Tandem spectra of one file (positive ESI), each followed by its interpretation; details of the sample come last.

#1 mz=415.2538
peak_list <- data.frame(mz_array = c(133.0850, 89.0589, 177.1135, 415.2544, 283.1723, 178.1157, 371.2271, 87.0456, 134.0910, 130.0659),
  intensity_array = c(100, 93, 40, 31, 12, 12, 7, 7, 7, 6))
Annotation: [M+H]+ of C18H38O10; best candidate, uncertain: Nonaethylene glycol, OCCOCCOCCOCCOCCOCCOCCOCCOCCO. This scan alone may not settle the call. Elutes at 2.2 min.
Candidates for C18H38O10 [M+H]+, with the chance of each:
  Nonaethylene glycol, OCCOCCOCCOCCOCCOCCOCCOCCOCCO, p=0.56
  something else, p=0.44

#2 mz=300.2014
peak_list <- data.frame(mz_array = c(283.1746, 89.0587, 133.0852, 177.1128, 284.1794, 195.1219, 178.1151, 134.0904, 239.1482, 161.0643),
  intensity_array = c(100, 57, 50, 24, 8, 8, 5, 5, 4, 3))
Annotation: Neutral losses: NH3 to 283.1746. The ion is C12H30NO7+. Elutes at 2.3 min.

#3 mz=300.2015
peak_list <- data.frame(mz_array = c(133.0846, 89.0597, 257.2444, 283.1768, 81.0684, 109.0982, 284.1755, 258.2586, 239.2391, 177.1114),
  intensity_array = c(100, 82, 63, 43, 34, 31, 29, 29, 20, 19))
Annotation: Tentative composition C12H30NO7+. Much of the strong signal is not assigned to this ion. Elutes at 2.0 min.

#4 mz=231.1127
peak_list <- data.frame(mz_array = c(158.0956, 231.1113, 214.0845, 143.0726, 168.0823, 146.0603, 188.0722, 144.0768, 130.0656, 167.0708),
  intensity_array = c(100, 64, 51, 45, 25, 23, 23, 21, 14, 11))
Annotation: Neutral losses: NH3 to 214.0845. Likely Tetrahydroharman-3-carboxylic acid, CC1NC(C(=O)O)Cc2c1[nH]c1ccccc21 (C13H14N2O2, [M+H]+). This scan alone may not settle the call. Elutes at 2.2 min.
Candidates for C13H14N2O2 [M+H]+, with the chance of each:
  Tetrahydroharman-3-carboxylic acid, CC1NC(C(=O)O)Cc2c1[nH]c1ccccc21, p=0.80
  something else, p=0.20

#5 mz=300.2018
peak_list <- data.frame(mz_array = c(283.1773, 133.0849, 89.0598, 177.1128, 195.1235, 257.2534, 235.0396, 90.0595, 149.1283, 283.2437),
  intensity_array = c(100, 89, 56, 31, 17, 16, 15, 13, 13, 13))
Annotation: Tentative composition C12H30NO7+. This scan alone may not settle the call. Elutes at 2.1 min.

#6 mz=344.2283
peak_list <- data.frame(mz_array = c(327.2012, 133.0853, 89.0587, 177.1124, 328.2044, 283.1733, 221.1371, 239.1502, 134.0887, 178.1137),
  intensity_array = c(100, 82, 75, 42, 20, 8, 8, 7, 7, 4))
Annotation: Neutral losses: NH3 to 327.2012. The ion is C14H34NO8+. This scan alone may not settle the call. Elutes at 2.4 min.

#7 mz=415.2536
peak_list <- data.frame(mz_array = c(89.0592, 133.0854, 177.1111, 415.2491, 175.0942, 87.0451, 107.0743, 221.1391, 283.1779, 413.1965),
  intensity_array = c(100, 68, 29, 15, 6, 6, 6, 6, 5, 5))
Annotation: Likely Nonaethylene glycol, OCCOCCOCCOCCOCCOCCOCCOCCOCCO (C18H38O10, [M+H]+). This scan alone may not settle the call. Elutes at 2.2 min.
Candidates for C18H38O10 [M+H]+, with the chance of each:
  Nonaethylene glycol, OCCOCCOCCOCCOCCOCCOCCOCCOCCO, p=0.77
  OCCOCCOCCOCC(COCCO)COCCOCCOCCO, p=0.03
  COCOCOCCCOCOCCCOCOCCCOCCOCCO, p=0.03
  something else, p=0.17

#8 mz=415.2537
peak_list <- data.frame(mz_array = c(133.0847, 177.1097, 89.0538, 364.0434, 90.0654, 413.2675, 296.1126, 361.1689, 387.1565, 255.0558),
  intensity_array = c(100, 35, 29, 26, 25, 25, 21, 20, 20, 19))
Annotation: [M+H]+ of C18H38O10; best candidate, uncertain: Nonaethylene glycol, OCCOCCOCCOCCOCCOCCOCCOCCOCCO. Much of the strong signal is not assigned to this ion. Elutes at 2.1 min.

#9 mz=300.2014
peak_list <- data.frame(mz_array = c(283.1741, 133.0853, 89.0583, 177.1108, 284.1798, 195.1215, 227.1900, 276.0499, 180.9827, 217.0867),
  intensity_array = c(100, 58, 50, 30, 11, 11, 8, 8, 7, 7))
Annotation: Neutral losses: NH3 to 283.1741. [M+NH4]+ of C12H26O7; best candidate, uncertain: Hexaethylene glycol, OCCOCCOCCOCCOCCOCCO. Elutes at 2.2 min.
Candidates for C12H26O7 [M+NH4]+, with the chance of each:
  Hexaethylene glycol, OCCOCCOCCOCCOCCOCCO, p=0.56
  something else, p=0.44

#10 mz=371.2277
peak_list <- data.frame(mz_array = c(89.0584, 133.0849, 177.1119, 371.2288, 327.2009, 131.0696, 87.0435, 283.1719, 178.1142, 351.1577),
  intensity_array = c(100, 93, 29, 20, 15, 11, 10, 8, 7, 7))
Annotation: The ion is C16H35O9+. This scan alone may not settle the call. Elutes at 2.4 min.

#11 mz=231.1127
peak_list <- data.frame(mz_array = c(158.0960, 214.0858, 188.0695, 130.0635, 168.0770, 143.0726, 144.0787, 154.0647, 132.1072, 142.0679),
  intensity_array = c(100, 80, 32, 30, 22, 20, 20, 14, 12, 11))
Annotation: Neutral losses: NH3 to 214.0858. Fragments with one fitting formula: 158.0960 C11H12N+, 154.0647 C11H8N+. Candidate ion formulas, none certain: C13H15N2O2+ (score 0.98, explains 36%). If right, neutral C13H14N2O2, [M+H]+. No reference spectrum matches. Elutes at 2.2 min.

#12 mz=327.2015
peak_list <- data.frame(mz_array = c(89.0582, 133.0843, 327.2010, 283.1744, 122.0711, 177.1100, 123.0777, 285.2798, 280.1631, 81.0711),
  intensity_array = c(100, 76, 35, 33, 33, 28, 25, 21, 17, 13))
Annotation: Fragments with one fitting formula: 122.0711 C6H8N3+. No formula scored well. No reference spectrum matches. Elutes at 2.2 min.

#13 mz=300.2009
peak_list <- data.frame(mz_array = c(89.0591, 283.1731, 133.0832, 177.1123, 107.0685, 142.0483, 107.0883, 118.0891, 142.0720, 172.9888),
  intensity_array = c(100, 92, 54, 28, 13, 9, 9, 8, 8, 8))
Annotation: Neutral losses: NH3 to 283.1731. [M+NH4]+ of C12H26O7; best candidate, uncertain: Hexaethylene glycol, OCCOCCOCCOCCOCCOCCO. This scan alone may not settle the call. Elutes at 2.2 min.
Candidates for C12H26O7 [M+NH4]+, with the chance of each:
  Hexaethylene glycol, OCCOCCOCCOCCOCCOCCO, p=0.52
  something else, p=0.48

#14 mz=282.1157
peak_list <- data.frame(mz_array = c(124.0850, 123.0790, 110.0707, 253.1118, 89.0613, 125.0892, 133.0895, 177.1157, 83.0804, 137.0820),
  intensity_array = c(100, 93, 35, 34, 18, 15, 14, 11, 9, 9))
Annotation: Fragments with one fitting formula: 110.0707 C5H8N3+. Possible markers: 110.0707 (histidine immonium). No formula scored well. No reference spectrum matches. Elutes at 2.1 min.

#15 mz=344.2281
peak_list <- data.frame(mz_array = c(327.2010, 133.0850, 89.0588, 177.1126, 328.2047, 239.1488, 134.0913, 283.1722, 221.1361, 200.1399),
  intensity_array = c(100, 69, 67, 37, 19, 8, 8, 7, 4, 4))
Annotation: Neutral losses: NH3 to 327.2010. The ion is C14H34NO8+. This scan alone may not settle the call. Elutes at 2.3 min.

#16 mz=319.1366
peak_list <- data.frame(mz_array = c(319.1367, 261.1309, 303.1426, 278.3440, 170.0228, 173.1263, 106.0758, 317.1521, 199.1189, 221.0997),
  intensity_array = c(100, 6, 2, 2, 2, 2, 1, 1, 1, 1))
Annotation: No formula scored well. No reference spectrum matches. Elutes at 2.2 min.

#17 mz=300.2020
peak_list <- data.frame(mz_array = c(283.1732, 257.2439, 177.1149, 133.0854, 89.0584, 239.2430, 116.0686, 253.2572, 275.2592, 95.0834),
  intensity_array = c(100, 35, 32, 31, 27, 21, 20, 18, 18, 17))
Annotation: Neutral losses: NH3 to 283.1732. Tentative composition C12H30NO7+. This scan alone may not settle the call. Much of the strong signal is not assigned to this ion. Elutes at 2.1 min.

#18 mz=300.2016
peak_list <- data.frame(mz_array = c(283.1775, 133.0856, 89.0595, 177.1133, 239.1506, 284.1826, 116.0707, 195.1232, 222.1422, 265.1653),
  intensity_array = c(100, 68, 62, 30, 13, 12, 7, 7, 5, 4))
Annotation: Tentative composition C12H30NO7+. This scan alone may not settle the call. Elutes at 2.2 min.

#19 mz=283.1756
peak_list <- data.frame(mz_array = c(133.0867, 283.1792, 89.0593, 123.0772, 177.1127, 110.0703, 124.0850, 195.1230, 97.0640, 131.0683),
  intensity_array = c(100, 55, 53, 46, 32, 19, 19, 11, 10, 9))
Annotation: Fragments with one fitting formula: 110.0703 C5H8N3+, 97.0640 C6H9O+, 89.0593 C4H9O2+. Possible markers: 110.0703 (histidine immonium), 89.0593 (polyethylene glycol unit). No formula scored well. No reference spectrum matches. Elutes at 2.2 min.

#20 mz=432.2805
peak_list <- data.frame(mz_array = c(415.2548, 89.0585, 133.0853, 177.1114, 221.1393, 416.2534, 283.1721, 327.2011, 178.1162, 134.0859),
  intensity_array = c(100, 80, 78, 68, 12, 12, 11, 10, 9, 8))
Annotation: The ion is C18H42NO10+. Elutes at 2.3 min.

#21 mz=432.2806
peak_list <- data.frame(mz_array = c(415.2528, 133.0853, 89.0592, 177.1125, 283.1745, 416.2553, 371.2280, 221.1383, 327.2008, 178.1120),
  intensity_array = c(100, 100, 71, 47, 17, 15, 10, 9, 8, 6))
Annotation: Neutral losses: NH3 to 415.2528. The ion is C18H42NO10+. Class: Organooxygen compounds. Elutes at 2.2 min.

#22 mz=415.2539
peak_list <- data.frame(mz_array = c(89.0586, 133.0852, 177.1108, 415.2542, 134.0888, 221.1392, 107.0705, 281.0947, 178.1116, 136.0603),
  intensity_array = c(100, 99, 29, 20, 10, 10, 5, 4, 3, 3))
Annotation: [M+H]+ of C18H38O10; best candidate, uncertain: Nonaethylene glycol, OCCOCCOCCOCCOCCOCCOCCOCCOCCO. Class: Organooxygen compounds. Elutes at 2.3 min.
Candidates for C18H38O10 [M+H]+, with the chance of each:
  Nonaethylene glycol, OCCOCCOCCOCCOCCOCCOCCOCCOCCO, p=0.55
  something else, p=0.45

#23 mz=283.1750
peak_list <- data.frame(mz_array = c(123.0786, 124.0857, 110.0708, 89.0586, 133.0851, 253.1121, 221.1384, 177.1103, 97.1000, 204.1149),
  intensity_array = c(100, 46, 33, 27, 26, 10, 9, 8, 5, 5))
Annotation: The ion is C12H27O7+. This scan alone may not settle the call. Much of the strong signal is not assigned to this ion. Elutes at 2.1 min.

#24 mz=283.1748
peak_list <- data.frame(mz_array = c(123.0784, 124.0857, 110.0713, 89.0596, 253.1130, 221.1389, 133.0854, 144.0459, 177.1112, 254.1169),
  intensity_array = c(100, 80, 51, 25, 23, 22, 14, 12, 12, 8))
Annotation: Tentative composition C12H27O7+. This scan alone may not settle the call. Much of the strong signal is not assigned to this ion. Elutes at 2.0 min.

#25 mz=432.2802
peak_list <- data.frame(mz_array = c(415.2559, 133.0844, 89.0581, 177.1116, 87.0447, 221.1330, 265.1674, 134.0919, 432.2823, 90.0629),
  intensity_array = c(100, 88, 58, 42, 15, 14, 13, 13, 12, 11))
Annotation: The ion is C18H42NO10+. Another ion of the same compound would help confirm this. Elutes at 2.2 min.

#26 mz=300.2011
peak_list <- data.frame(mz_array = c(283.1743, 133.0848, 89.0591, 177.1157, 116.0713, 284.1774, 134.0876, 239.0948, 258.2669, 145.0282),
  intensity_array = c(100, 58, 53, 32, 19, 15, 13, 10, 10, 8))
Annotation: Neutral losses: NH3 to 283.1743. [M+NH4]+ of C12H26O7; best candidate, uncertain: Hexaethylene glycol, OCCOCCOCCOCCOCCOCCO. Elutes at 2.2 min.
Candidates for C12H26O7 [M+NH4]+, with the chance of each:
  Hexaethylene glycol, OCCOCCOCCOCCOCCOCCO, p=0.56
  something else, p=0.44

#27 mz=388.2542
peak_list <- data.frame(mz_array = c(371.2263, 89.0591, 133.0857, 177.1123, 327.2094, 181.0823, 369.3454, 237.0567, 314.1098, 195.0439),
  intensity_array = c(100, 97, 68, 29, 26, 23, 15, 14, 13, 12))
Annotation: Neutral losses: NH3 to 371.2263. Likely Octaethylene glycol, OCCOCCOCCOCCOCCOCCOCCOCCO (C16H34O9, [M+NH4]+). Elutes at 2.2 min.
Candidates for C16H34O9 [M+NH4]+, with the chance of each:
  Octaethylene glycol, OCCOCCOCCOCCOCCOCCOCCOCCO, p=0.85
  something else, p=0.15

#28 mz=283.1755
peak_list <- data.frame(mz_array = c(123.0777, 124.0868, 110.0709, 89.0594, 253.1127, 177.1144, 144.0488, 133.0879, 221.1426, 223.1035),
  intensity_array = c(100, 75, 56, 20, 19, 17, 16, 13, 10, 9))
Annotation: The ion is C12H27O7+. This scan alone may not settle the call. Much of the strong signal is not assigned to this ion. Elutes at 2.1 min.

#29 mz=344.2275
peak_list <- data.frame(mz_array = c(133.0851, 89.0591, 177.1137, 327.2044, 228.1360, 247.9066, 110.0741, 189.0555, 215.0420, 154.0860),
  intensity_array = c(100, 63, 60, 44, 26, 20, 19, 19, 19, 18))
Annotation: The ion is C14H34NO8+. Elutes at 2.1 min.

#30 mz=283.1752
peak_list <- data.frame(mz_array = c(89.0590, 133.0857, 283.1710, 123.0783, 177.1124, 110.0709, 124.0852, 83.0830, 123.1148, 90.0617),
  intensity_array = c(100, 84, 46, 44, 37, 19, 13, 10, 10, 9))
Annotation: Likely Hexaethylene glycol, OCCOCCOCCOCCOCCOCCO (C12H26O7, [M+H]+). Elutes at 2.2 min.
Candidates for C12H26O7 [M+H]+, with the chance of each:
  Hexaethylene glycol, OCCOCCOCCOCCOCCOCCO, p=0.76
  something else, p=0.24

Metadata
Organism: Homo sapiens
Acquired on: maXis
Method: maXis QTOF LC-MS
Study: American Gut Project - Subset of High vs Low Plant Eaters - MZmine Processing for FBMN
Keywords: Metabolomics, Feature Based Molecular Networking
